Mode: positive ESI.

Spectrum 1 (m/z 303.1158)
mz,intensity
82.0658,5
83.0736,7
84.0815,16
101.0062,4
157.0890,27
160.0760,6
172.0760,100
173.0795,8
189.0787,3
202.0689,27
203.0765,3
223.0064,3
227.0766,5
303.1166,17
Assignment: By mass alone: 84.0815 C5H10N+. Possible markers: 84.0815 (lysine or pipecolate immonium). Formula candidates: C16H19N2O2S+ (84% of fragment height). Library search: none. Observed at 1745 s.

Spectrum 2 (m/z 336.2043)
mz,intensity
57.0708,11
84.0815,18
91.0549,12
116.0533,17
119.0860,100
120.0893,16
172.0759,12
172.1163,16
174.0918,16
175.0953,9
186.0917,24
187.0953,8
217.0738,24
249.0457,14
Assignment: By mass alone: 119.0860 C9H11+, 91.0549 C7H7+, 84.0815 C5H10N+, 57.0708 C4H9+. Possible markers: 84.0815 (lysine or pipecolate immonium). No formula scored well. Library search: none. Observed at 1746 s.

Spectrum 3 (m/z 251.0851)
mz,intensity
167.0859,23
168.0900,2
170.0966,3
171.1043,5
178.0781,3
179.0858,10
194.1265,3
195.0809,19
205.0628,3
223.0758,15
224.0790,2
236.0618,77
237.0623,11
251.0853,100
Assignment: Dansylamide, CN(C)c1cccc2c(S(N)(=O)=O)cccc12 or a close isomer (C12H14N2O2S, [M+H]+). Observed at 1747 s.

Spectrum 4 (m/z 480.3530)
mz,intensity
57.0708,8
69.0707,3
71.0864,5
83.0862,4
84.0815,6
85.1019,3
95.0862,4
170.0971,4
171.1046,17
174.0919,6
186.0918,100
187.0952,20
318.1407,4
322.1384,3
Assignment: By mass alone: 84.0815 C5H10N+, 71.0864 C5H11+, 57.0708 C4H9+. Formula candidates: C24H50NO8+ (81% of fragment height). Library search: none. Observed at 1748 s.

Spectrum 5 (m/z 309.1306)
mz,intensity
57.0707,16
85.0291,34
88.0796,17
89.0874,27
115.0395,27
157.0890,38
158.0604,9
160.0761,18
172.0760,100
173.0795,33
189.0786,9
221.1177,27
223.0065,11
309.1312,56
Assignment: By mass alone: 115.0395 C5H7O3+, 85.0291 C4H5O2+, 57.0707 C4H9+. No formula scored well. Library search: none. Observed at 1748 s.

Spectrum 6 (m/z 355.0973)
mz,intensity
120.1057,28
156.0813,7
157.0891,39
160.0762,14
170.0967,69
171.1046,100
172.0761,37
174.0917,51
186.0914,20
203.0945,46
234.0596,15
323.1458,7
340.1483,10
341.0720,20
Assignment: By mass alone: 156.0813 C11H10N+. No formula scored well. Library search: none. Observed at 1748 s.

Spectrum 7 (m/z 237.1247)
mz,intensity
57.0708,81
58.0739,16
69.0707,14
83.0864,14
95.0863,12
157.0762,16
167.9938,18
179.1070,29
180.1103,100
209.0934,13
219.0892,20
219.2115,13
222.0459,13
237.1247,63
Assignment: Losses from the precursor: C2H4 to 209.0934. By mass alone: 95.0863 C7H11+, 83.0864 C6H11+, 69.0707 C5H9+, 57.0708 C4H9+. No formula scored well. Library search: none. Observed at 1749 s.

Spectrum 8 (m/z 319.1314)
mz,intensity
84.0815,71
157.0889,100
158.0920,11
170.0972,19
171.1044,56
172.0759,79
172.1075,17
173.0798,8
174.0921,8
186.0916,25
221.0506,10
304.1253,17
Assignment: By mass alone: 84.0815 C5H10N+. Possible markers: 84.0815 (lysine or pipecolate immonium). No formula scored well. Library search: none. Observed at 1749 s.

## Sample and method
Source given for the study: environmental samples
Material: fracking fluid
Method: amino acid targeted analysis
Title: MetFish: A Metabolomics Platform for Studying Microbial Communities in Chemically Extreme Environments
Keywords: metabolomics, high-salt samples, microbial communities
